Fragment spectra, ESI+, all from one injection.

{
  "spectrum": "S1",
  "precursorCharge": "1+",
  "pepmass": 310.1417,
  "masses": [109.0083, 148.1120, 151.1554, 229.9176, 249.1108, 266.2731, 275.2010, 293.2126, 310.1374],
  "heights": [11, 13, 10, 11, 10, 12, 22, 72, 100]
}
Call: Tentative composition C17H19F3NO+. RT 3.6 min.

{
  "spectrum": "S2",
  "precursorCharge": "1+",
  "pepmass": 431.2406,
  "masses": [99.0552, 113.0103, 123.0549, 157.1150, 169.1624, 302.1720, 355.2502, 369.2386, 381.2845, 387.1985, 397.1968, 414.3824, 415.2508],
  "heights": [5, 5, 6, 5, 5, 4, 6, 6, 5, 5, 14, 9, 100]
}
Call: Tentative composition C23H36NaO6+. Some main peaks are unassigned, so the spectrum may be mixed. RT 3.9 min.

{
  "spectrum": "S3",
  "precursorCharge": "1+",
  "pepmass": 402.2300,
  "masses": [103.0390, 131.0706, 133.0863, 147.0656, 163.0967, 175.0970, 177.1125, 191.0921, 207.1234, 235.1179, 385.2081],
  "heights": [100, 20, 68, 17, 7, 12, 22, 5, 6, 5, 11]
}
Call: Ranked ion formulas (unconfirmed): C20H36NO5S+ (86% of fragment height). Fragments with one fitting formula: 147.0656 C6H11O4+, 133.0863 C6H13O3+, 131.0706 C6H11O3+, 103.0390 C4H7O3+. Commonly read as 133.0863 (polyethylene glycol unit), though other structures fit. RT 2.3 min.

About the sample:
Organism or sample type: Homo sapiens
MS platform: LTQ Velos ETD
Material: blood plasma
Method: LC-MS/MS lipidomics, positive mode
Dataset: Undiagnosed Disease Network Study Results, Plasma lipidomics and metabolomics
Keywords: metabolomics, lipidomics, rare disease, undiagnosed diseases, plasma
